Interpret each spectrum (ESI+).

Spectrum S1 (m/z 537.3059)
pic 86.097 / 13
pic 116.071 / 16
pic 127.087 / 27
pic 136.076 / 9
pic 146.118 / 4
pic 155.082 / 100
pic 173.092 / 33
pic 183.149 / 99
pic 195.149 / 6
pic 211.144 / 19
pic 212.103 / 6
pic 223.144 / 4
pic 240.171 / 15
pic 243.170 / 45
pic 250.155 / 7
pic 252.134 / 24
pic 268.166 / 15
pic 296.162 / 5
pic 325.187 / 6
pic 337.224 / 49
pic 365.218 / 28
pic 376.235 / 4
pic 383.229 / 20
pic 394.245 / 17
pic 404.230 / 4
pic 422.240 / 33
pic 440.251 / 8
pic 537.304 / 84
Tentatively CCC(C)C(NC(=O)C1CCCN1C(=O)CNC(=O)C1CCCN1)C(=O)NCC(=O)N1CCCC1C(=O)O or a related isomer (C25H40N6O7, [M+H]+). Confidence 0.52. tR 2.6 min.
Chance of each structure for C25H40N6O7 [M+H]+: CCC(C)C(NC(=O)C1CCCN1C(=O)CNC(=O)C1CCCN1)C(=O)NCC(=O)N1CCCC1C(=O)O: 0.29; CC(C)CC(NC(=O)C1CCCN1C(=O)CNC(=O)C1CCCN1)C(=O)NCC(=O)N1CCCC1C(=O)O (in silico): 0.07; something else: 0.64
Assigned peaks: 537.304 = precursor; 440.251 = C20H34N5O6+ (loss of C5H7NO); 422.240 = C20H32N5O5+; 404.230 = C20H30N5O4+; 394.245 = C19H32N5O4+; 383.229 = C18H31N4O5+; 365.218 = C18H29N4O4+; 325.187 = C15H25N4O4+; 296.162 = C14H22N3O4+; 268.166 = C13H22N3O3+; 252.134 = C12H18N3O3+; 250.155 = C13H20N3O2+; 243.170 = C12H23N2O3+; 240.171 = C12H22N3O2+; 223.144 = C12H19N2O2+; 212.103 = C9H14N3O3+; 211.144 = C11H19N2O2+; 195.149 = C11H19N2O+; 183.149 = C10H19N2O+; 173.092 = C7H13N2O3+; 155.082 = C7H11N2O2+; 146.118 = C7H16NO2+; 136.076 = C8H10NO+; 127.087 = C6H11N2O+; 116.071 = C5H10NO2+; 86.097 = C5H12N+

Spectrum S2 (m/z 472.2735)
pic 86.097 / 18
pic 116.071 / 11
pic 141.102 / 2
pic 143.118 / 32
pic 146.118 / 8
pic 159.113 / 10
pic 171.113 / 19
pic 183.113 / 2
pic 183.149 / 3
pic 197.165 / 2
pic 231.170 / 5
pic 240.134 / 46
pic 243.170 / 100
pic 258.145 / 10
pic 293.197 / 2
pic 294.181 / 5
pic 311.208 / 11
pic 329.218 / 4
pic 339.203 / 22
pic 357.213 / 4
Small ions: 171.113 C8H15N2O2+, 159.113 C7H15N2O2+, 146.118 C7H16NO2+, 143.118 C7H15N2O+, 116.071 C5H10NO2+, 86.097 C5H12N+. Commonly read as 86.097 (leucine or isoleucine immonium), though other structures fit. Formula: undetermined. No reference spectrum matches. tR 2.6 min.

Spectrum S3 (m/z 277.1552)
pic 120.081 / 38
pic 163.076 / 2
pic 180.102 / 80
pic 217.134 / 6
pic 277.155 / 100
Tentatively COC(=O)C(Cc1ccccc1)NC(=O)C1CCCN1 or a related isomer (C15H20N2O3, [M+H]+). Confidence 0.68. tR 2.6 min.
Chance of each structure for C15H20N2O3 [M+H]+: COC(=O)C(Cc1ccccc1)NC(=O)C1CCCN1: 0.68; something else: 0.32
Assigned peaks: 277.155 = precursor; 217.134 = C13H17N2O+ (loss of C2H4O2); 180.102 = C10H14NO2+ (loss of C5H7NO); 120.081 = C8H10N+

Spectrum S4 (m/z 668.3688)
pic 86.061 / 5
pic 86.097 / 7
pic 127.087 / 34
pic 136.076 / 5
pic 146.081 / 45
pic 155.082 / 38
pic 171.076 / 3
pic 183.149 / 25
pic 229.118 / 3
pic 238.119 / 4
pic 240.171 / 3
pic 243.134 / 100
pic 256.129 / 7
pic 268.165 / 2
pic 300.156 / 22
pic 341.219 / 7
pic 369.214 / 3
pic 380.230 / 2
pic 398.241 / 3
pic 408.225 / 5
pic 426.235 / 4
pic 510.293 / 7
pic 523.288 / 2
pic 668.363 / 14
Small ions: 155.082 C7H11N2O2+, 146.081 C6H12NO3+, 127.087 C6H11N2O+, 86.097 C5H12N+. Formula: undetermined. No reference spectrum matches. tR 2.7 min.

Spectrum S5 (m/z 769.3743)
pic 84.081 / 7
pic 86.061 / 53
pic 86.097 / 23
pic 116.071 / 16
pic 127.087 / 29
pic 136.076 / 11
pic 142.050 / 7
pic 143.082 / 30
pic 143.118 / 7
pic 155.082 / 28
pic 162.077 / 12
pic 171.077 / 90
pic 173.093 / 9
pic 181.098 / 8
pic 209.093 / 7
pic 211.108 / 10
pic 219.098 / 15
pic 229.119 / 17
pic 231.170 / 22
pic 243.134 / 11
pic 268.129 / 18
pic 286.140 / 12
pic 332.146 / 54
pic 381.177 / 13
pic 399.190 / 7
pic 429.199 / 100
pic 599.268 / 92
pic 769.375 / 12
Small ions: 173.093 C7H13N2O3+, 171.077 C7H11N2O3+, 162.077 C6H12NO4+, 155.082 C7H11N2O2+, 143.118 C7H15N2O+, 143.082 C6H11N2O2+, 142.050 C6H8NO3+, 136.076 C8H10NO+, 127.087 C6H11N2O+, 116.071 C5H10NO2+, 86.097 C5H12N+, 86.061 C4H8NO+, 84.081 C5H10N+. Commonly read as 86.097 (leucine or isoleucine immonium), though other structures fit. Formula: undetermined. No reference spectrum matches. tR 2.7 min.

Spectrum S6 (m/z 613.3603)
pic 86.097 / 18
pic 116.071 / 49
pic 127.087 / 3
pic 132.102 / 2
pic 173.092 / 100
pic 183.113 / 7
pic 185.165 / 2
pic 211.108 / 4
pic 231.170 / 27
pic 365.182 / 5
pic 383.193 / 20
Small ions: 173.092 C7H13N2O3+, 116.071 C5H10NO2+, 86.097 C5H12N+. Commonly read as 86.097 (leucine or isoleucine immonium), though other structures fit. Formula candidates: C33H49N4O7+ (100% of fragment height). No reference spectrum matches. tR 2.7 min.

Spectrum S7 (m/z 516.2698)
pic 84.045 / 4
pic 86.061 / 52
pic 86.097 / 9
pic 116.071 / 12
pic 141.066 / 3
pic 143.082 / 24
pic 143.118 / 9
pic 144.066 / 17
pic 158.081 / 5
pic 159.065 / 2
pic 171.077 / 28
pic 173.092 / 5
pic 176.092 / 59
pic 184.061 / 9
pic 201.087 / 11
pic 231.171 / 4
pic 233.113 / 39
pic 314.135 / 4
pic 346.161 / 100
Small ions: 171.077 C7H11N2O3+, 144.066 C6H10NO3+, 143.118 C7H15N2O+, 143.082 C6H11N2O2+, 116.071 C5H10NO2+, 86.097 C5H12N+, 86.061 C4H8NO+. Formula: undetermined. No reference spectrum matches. tR 2.7 min.

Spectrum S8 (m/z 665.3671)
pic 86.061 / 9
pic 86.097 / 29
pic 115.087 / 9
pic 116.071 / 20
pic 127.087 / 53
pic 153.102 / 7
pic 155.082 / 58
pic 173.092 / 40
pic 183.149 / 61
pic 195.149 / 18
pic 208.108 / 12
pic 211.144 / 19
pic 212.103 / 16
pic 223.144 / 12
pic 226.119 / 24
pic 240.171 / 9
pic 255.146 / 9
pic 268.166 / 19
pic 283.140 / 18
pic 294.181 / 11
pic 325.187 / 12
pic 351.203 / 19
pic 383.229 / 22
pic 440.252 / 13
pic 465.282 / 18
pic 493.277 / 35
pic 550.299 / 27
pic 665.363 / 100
Small ions: 173.092 C7H13N2O3+, 155.082 C7H11N2O2+, 153.102 C8H13N2O+, 127.087 C6H11N2O+, 116.071 C5H10NO2+, 115.087 C5H11N2O+, 86.097 C5H12N+, 86.061 C4H8NO+. Commonly read as 86.097 (leucine or isoleucine immonium), though other structures fit. Formula: undetermined. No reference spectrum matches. tR 2.8 min.

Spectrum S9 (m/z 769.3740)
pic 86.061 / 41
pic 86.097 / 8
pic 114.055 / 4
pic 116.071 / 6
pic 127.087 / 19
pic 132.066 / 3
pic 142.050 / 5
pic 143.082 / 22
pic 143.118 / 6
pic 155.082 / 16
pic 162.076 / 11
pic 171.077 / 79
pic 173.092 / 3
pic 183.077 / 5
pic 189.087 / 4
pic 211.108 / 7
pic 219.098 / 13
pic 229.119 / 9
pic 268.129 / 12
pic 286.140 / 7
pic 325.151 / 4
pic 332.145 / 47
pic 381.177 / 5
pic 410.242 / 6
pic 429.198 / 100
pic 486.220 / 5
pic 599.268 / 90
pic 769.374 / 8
Small ions: 171.077 C7H11N2O3+, 155.082 C7H11N2O2+, 143.118 C7H15N2O+, 143.082 C6H11N2O2+, 127.087 C6H11N2O+, 116.071 C5H10NO2+, 86.097 C5H12N+, 86.061 C4H8NO+. Formula: undetermined. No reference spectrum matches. tR 2.8 min.

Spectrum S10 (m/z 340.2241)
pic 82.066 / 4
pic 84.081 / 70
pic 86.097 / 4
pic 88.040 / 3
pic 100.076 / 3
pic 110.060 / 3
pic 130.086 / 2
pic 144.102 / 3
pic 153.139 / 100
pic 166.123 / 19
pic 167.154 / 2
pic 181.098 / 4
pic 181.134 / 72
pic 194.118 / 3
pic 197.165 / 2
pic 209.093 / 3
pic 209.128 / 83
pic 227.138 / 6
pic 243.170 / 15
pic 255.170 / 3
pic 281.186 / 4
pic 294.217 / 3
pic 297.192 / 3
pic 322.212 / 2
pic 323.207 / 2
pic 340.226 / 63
Formula candidates: C17H30N3O4+ (94% of fragment height). Top candidate: [M+H]+ of C17H29N3O4. Under C17H30N3O4+: assigned ions: 243.170 C12H23N2O3+, 209.128 C11H17N2O2+, 181.134 C10H17N2O+, 166.123 C10H16NO+, 153.139 C9H17N2+, 86.097 C5H12N+, 84.081 C5H10N+, 82.066 C5H8N+. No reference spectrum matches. tR 2.8 min.

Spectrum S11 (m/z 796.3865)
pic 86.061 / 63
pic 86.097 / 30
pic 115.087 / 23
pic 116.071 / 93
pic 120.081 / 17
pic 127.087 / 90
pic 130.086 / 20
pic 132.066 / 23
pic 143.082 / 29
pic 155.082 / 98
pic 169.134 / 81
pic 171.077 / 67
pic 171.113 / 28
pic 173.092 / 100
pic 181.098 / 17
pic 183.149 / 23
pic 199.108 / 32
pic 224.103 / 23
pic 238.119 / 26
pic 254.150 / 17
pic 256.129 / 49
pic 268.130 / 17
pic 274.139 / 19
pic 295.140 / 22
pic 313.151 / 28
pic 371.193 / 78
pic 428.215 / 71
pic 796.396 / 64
Small ions: 173.092 C7H13N2O3+, 171.113 C8H15N2O2+, 171.077 C7H11N2O3+, 169.134 C9H17N2O+, 155.082 C7H11N2O2+, 143.082 C6H11N2O2+, 132.066 C5H10NO3+, 130.086 C6H12NO2+, 127.087 C6H11N2O+, 120.081 C8H10N+, 116.071 C5H10NO2+, 115.087 C5H11N2O+, 86.097 C5H12N+, 86.061 C4H8NO+. Commonly read as 120.081 (phenylalanine immonium), 86.097 (leucine or isoleucine immonium), though other structures fit. Formula: undetermined. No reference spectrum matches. tR 2.8 min.

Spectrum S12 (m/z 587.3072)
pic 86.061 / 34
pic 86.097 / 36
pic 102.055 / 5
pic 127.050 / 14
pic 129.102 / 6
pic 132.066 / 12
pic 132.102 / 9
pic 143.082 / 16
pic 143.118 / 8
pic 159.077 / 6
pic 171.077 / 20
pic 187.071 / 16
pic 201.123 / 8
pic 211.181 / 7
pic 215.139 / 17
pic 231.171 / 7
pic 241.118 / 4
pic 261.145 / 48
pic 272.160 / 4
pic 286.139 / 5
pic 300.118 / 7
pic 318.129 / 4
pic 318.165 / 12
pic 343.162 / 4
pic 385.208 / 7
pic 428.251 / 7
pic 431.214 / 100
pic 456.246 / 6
C25H43N6O10+; most likely C25H42N6O10 as [M+H]+. No structure assigned. A better scan would help confirm this. Confidence 0.78. tR 2.8 min.
Assigned peaks: 456.246 = C20H34N5O7+; 431.214 = C18H31N4O8+; 300.118 = C12H18N3O6+; 261.145 = C11H21N2O5+; 231.171 = C11H23N2O3+; 215.139 = C10H19N2O3+; 211.181 = C12H23N2O+; 201.123 = C9H17N2O3+; 187.071 = C7H11N2O4+; 171.077 = C7H11N2O3+; 159.077 = C6H11N2O3+; 143.118 = C7H15N2O+; 143.082 = C6H11N2O2+; 132.102 = C6H14NO2+; 132.066 = C5H10NO3+; 129.102 = C6H13N2O+; 127.050 = C5H7N2O2+; 102.055 = C4H8NO2+; 86.097 = C5H12N+; 86.061 = C4H8NO+

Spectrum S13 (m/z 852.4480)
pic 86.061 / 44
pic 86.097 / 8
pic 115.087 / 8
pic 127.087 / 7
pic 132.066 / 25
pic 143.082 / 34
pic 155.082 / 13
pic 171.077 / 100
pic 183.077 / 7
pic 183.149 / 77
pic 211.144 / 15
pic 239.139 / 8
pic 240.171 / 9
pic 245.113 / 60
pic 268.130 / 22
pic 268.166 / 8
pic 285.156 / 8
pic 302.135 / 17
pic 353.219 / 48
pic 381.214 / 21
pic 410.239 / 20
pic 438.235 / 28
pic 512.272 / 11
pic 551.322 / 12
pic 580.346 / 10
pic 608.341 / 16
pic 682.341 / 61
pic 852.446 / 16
C38H62N9O13+; most likely C38H61N9O13 as [M+H]+. No structure assigned. Confidence 0.79. tR 2.9 min.
Assigned peaks: 852.446 = precursor; 682.341 = C30H48N7O11+; 302.135 = C12H20N3O6+; 268.166 = C13H22N3O3+; 245.113 = C10H17N2O5+; 240.171 = C12H22N3O2+; 239.139 = C12H19N2O3+; 211.144 = C11H19N2O2+; 183.149 = C10H19N2O+; 183.077 = C8H11N2O3+; 171.077 = C7H11N2O3+; 155.082 = C7H11N2O2+; 143.082 = C6H11N2O2+; 132.066 = C5H10NO3+; 127.087 = C6H11N2O+; 115.087 = C5H11N2O+; 86.097 = C5H12N+; 86.061 = C4H8NO+

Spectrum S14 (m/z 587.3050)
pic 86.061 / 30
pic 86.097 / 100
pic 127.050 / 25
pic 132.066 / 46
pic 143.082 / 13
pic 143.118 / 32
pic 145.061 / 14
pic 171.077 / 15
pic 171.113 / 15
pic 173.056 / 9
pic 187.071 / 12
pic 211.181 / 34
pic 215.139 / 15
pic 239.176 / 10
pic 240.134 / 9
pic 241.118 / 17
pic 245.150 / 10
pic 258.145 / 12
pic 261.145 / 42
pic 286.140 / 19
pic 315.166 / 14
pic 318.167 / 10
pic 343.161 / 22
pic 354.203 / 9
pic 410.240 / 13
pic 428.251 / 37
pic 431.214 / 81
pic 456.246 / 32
C25H43N6O10+; most likely C25H42N6O10 as [M+H]+. No structure assigned. A better scan would help confirm this. Confidence 0.89. tR 2.9 min.
Assigned peaks: 456.246 = C20H34N5O7+; 431.214 = C18H31N4O8+; 354.203 = C17H28N3O5+; 318.167 = C13H24N3O6+; 286.140 = C12H20N3O5+; 261.145 = C11H21N2O5+; 258.145 = C11H20N3O4+; 245.150 = C11H21N2O4+; 241.118 = C11H17N2O4+; 240.134 = C11H18N3O3+; 239.176 = C13H23N2O2+; 215.139 = C10H19N2O3+; 211.181 = C12H23N2O+; 187.071 = C7H11N2O4+; 173.056 = C6H9N2O4+; 171.113 = C8H15N2O2+; 171.077 = C7H11N2O3+; 145.061 = C5H9N2O3+; 143.118 = C7H15N2O+; 143.082 = C6H11N2O2+; 132.066 = C5H10NO3+; 127.050 = C5H7N2O2+; 86.097 = C5H12N+; 86.061 = C4H8NO+

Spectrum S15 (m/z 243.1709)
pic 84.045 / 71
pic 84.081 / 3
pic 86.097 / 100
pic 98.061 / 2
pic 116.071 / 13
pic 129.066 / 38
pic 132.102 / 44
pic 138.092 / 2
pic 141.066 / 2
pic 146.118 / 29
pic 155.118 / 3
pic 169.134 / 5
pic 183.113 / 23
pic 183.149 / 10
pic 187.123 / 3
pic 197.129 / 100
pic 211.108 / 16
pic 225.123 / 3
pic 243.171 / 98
Best ion formula, uncertain: C12H23N2O3+. Confidence 0.83. tR 2.9 min.
Assigned peaks: 243.171 = precursor; 197.129 = C10H17N2O2+ (loss of C2H6O); 183.149 = C10H19N2O+ (loss of C2H4O2); 183.113 = C9H15N2O2+ (loss of C3H8O); 169.134 = C9H17N2O+ (loss of C3H6O2); 146.118 = C7H16NO2+ (loss of C5H7NO); 132.102 = C6H14NO2+; 129.066 = C5H9N2O2+; 116.071 = C5H10NO2+; 86.097 = C5H12N+; 84.045 = C4H6NO+

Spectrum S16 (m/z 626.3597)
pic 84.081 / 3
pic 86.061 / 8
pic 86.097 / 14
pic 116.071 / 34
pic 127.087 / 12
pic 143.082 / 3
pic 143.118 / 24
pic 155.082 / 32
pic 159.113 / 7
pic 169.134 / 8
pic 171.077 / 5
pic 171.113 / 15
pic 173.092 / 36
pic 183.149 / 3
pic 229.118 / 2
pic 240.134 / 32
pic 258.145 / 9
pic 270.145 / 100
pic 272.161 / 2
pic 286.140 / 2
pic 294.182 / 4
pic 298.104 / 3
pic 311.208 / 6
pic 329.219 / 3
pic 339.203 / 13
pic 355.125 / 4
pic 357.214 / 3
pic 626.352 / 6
Small ions: 173.092 C7H13N2O3+, 171.113 C8H15N2O2+, 171.077 C7H11N2O3+, 169.134 C9H17N2O+, 159.113 C7H15N2O2+, 155.082 C7H11N2O2+, 143.118 C7H15N2O+, 127.087 C6H11N2O+, 116.071 C5H10NO2+, 86.097 C5H12N+, 86.061 C4H8NO+. Formula: undetermined. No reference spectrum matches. tR 2.9 min.

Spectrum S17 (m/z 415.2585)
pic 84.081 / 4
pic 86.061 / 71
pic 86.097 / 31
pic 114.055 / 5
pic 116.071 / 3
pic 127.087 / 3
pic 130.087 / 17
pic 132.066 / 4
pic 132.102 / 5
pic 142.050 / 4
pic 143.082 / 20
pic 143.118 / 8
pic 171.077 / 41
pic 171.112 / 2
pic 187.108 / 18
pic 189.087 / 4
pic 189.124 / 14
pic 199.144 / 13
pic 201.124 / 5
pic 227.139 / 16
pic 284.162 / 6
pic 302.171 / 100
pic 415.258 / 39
Small ions: 171.077 C7H11N2O3+, 143.118 C7H15N2O+, 143.082 C6H11N2O2+, 130.087 C6H12NO2+, 114.055 C5H8NO2+, 86.097 C5H12N+, 86.061 C4H8NO+. Commonly read as 86.097 (leucine or isoleucine immonium), though other structures fit. Formula: undetermined. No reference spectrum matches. tR 2.9 min.

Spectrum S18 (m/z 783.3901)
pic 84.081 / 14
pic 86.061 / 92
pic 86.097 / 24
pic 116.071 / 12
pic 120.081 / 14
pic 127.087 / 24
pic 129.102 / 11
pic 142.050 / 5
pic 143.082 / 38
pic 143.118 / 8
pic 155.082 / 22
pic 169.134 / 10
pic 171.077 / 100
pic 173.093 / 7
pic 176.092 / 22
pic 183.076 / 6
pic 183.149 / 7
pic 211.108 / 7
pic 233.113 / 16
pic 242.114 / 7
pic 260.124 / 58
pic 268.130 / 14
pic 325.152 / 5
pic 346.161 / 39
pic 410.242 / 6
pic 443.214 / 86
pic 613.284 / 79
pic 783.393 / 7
Small ions: 173.093 C7H13N2O3+, 171.077 C7H11N2O3+, 169.134 C9H17N2O+, 155.082 C7H11N2O2+, 143.118 C7H15N2O+, 143.082 C6H11N2O2+, 142.050 C6H8NO3+, 129.102 C6H13N2O+, 127.087 C6H11N2O+, 120.081 C8H10N+, 116.071 C5H10NO2+, 86.097 C5H12N+, 86.061 C4H8NO+, 84.081 C5H10N+. Commonly read as 86.097 (leucine or isoleucine immonium), though other structures fit. Formula: undetermined. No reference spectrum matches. tR 3.0 min.

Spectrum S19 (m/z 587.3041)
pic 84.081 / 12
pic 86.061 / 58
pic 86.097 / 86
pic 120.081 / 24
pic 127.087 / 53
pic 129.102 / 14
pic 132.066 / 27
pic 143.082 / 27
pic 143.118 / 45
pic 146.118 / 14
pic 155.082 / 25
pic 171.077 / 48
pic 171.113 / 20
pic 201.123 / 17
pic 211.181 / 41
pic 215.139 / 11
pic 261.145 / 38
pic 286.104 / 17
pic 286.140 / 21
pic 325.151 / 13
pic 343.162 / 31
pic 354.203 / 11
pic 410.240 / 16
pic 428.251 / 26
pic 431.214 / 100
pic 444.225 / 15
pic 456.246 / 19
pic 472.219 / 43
C25H43N6O10+; most likely C25H42N6O10 as [M+H]+. No structure assigned. Confidence 0.73. tR 3.0 min.
Assigned peaks: 456.246 = C20H34N5O7+; 431.214 = C18H31N4O8+; 354.203 = C17H28N3O5+; 286.140 = C12H20N3O5+; 286.104 = C11H16N3O6+; 261.145 = C11H21N2O5+; 215.139 = C10H19N2O3+; 211.181 = C12H23N2O+; 201.123 = C9H17N2O3+; 171.113 = C8H15N2O2+; 171.077 = C7H11N2O3+; 155.082 = C7H11N2O2+; 146.118 = C7H16NO2+; 143.118 = C7H15N2O+; 143.082 = C6H11N2O2+; 132.066 = C5H10NO3+; 129.102 = C6H13N2O+; 127.087 = C6H11N2O+; 120.081 = C8H10N+; 86.097 = C5H12N+; 86.061 = C4H8NO+; 84.081 = C5H10N+

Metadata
Organism: Alteromonas
Mass spectrometer: Q Exactive
Extract: PPL SPE, acidified to pH 2
Medium: iron-supplemented medium
Genotype: wild type
Project: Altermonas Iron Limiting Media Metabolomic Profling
